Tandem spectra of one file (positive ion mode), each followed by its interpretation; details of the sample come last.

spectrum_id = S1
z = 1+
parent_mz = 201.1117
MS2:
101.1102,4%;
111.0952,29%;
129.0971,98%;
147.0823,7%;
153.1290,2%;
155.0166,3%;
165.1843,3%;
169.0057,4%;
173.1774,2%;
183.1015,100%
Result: Best ion formula, uncertain: C10H17O4+. This scan alone may not settle the call. Some main peaks are unassigned, so the spectrum may be mixed. Observed at 401 s.

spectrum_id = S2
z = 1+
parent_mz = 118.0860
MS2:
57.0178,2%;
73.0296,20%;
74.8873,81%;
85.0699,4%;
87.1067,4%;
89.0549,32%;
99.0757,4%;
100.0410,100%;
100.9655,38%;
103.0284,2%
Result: Best ion formula, uncertain: C5H12NO2+. This scan alone may not settle the call. Some main peaks are unassigned, so the spectrum may be mixed. Observed at 399 s.

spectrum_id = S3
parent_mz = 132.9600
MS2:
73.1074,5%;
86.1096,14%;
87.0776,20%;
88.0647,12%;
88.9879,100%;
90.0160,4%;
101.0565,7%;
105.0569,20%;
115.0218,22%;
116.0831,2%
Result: Reads as inorganic or metal-containing ion. This scan alone may not settle the call. Observed at 400 s.

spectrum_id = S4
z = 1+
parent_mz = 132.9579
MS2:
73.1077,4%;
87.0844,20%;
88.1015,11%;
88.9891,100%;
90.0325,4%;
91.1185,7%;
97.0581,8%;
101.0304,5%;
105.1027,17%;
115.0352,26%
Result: Reads as inorganic or metal-containing ion. This scan alone may not settle the call. Observed at 402 s.

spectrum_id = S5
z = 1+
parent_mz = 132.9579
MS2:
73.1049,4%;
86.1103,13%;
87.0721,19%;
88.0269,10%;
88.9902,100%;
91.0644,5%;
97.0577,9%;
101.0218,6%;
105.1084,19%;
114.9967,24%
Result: Reads as inorganic or metal-containing ion. This scan alone may not settle the call. Observed at 403 s.

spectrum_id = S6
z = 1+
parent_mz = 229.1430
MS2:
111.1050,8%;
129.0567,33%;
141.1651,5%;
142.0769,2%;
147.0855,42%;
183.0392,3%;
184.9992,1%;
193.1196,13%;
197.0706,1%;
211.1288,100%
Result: Best ion formula, uncertain: C12H21O4+. This scan alone may not settle the call. Observed at 401 s.

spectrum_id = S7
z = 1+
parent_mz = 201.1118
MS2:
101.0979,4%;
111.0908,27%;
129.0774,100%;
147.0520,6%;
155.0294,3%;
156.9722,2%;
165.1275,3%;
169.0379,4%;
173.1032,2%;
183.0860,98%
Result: Best ion formula, uncertain: C10H17O4+. This scan alone may not settle the call. Some main peaks are unassigned, so the spectrum may be mixed. Observed at 402 s.

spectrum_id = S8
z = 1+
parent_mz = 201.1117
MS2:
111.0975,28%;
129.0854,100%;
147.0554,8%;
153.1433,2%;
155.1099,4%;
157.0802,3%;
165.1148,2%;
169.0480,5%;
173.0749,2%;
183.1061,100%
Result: Best ion formula, uncertain: C10H17O4+. Some main peaks are unassigned, so the spectrum may be mixed. Observed at 400 s.

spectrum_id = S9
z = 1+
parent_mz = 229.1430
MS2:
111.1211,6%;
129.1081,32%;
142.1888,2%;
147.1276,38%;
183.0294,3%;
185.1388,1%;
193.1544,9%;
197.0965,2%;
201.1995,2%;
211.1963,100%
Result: Best ion formula, uncertain: C12H21O4+. This scan alone may not settle the call. Some main peaks are unassigned, so the spectrum may be mixed. Observed at 402 s.

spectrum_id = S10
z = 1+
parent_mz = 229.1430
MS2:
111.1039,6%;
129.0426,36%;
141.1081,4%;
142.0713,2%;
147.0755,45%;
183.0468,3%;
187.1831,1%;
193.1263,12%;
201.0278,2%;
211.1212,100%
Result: Best ion formula, uncertain: C12H21O4+. This scan alone may not settle the call. Some main peaks are unassigned, so the spectrum may be mixed. Observed at 403 s.

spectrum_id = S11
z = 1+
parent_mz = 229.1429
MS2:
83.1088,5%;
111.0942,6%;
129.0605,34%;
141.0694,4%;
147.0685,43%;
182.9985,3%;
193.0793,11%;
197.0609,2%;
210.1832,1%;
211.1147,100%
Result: Best ion formula, uncertain: C12H21O4+. This scan alone may not settle the call. Some main peaks are unassigned, so the spectrum may be mixed. Observed at 404 s.

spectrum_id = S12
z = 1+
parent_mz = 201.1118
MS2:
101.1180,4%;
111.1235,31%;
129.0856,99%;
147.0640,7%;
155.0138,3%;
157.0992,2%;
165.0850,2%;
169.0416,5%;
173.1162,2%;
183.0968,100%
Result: Best ion formula, uncertain: C10H17O4+. This scan alone may not settle the call. Some main peaks are unassigned, so the spectrum may be mixed. Observed at 403 s.

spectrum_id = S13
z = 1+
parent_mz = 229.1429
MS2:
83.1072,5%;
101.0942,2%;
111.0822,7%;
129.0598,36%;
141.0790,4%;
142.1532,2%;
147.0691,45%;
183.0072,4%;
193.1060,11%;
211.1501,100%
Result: The ion is C12H21O4+. This scan alone may not settle the call. Some main peaks are unassigned, so the spectrum may be mixed. Observed at 400 s.

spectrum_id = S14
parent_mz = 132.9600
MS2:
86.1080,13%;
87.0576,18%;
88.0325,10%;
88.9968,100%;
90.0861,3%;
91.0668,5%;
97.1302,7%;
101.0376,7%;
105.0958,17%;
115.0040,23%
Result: Reads as inorganic or metal-containing ion. This scan alone may not settle the call. Observed at 401 s.

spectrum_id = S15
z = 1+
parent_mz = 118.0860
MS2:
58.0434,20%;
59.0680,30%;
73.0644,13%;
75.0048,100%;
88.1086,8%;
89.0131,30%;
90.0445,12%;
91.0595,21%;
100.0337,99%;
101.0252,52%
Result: The ion is C5H12NO2+. This scan alone may not settle the call. Some main peaks are unassigned, so the spectrum may be mixed. Observed at 401 s.

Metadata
Organism or sample type: Homo sapiens
Instrument: LTQ Orbitrap Velos (Thermo Scientific)
Material: maternal plasma
Data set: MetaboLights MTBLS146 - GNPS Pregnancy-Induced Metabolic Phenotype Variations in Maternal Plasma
Tags: Homo sapiens
Accession: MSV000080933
